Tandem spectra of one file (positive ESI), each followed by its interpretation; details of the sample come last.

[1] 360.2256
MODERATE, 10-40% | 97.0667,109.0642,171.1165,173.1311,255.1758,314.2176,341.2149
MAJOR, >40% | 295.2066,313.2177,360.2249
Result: Unknown. tR 4.2 min.

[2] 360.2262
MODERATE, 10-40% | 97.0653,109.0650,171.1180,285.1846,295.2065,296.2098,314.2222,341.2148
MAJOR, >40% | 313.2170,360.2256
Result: Mass differences fit CH2O2 + H2O to 296.2098. Fragments with one fitting formula: 109.0650 C7H9O+, 97.0653 C6H9O+. tR 4.3 min.

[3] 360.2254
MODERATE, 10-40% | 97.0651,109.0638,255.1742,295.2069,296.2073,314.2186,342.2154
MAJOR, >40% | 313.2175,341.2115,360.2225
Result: Fragments with one fitting formula: 97.0651 C6H9O+. tR 4.3 min.

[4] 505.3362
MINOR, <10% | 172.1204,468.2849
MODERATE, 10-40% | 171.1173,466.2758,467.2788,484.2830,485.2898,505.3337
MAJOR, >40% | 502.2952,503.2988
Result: Ion formula probably C24H50NaO9+. This ion alone may not settle the call. Much of the strong signal is not assigned to this ion. tR 4.3 min.

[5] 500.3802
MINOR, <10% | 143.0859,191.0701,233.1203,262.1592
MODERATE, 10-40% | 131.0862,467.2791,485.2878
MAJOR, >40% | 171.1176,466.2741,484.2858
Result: Ion formula probably C24H54NO9+. A better scan would help confirm this. Much of the strong signal is not assigned to this ion. tR 4.3 min.

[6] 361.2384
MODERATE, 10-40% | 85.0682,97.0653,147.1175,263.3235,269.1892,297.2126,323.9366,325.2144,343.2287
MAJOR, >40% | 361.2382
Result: Ion formula probably C22H33O4+. tR 4.4 min.

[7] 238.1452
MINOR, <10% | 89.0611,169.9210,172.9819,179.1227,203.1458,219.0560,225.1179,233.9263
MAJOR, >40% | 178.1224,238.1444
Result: C13H20NO3+; most likely C13H19NO3 as [M+H]+. No structure assigned. A better scan would help confirm this. tR 4.4 min.
Peak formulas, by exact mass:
178.1224: C11H16NO+ (loss of C2H4O2)
238.1444: C13H20NO3+ (precursor)

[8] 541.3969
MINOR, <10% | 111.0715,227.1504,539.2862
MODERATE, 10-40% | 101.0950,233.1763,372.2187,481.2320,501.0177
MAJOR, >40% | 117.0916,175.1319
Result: [M+H]+ of C27H56O10, probably PPG (9), CC(O)COC(C)COC(C)COC(C)COC(C)COC(C)COC(C)COC(C)COC(C)CO. tR 4.7 min.
Possible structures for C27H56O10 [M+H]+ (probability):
PPG (9), CC(O)COC(C)COC(C)COC(C)COC(C)COC(C)COC(C)COC(C)COC(C)CO: 0.83
not listed: 0.17
Peak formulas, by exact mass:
101.0950: C6H13O+
117.0916: C6H13O2+
175.1319: C9H19O3+

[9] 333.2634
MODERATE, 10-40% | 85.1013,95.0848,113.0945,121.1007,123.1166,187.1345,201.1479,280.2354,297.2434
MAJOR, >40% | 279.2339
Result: C18H37O5+; most likely C18H36O5 as [M+H]+. No structure assigned. tR 4.8 min.

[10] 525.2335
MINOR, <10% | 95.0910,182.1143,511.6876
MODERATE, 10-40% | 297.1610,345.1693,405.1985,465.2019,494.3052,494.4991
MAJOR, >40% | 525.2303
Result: Ion formula probably C24H38NaO11+. A better scan would help confirm this. tR 4.8 min.

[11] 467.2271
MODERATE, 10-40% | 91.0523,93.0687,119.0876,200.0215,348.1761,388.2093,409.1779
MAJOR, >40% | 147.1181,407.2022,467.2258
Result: Ion formula probably C22H36NaO9+. A better scan would help confirm this. tR 4.8 min.

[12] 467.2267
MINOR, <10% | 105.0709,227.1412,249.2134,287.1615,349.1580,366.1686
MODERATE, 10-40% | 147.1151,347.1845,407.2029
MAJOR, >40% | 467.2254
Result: Ion formula probably C22H36NaO9+. A better scan would help confirm this. tR 4.9 min.

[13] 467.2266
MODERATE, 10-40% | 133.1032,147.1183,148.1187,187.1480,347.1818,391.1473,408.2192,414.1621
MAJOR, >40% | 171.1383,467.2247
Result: Ion formula probably C22H36NaO9+. A better scan would help confirm this. tR 4.9 min.

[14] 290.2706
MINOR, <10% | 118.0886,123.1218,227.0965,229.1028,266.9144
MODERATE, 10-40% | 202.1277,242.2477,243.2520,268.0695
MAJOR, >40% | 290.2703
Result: Composition C16H36NO3+; not identified further. A better scan would help confirm this. tR 4.9 min.

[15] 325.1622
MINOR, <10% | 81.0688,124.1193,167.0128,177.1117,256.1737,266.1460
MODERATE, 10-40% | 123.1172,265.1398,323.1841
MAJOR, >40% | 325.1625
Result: C15H26NaO6+; most likely C15H26O6 as [M+Na]+. No structure assigned. tR 5.0 min.

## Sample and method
Organism or sample type: Homo sapiens
Acquired on: maXis impact HD
Sample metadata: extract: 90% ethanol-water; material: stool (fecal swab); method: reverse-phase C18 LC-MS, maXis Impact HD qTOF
Data set: American Gut Phase 1 - Metabolomics
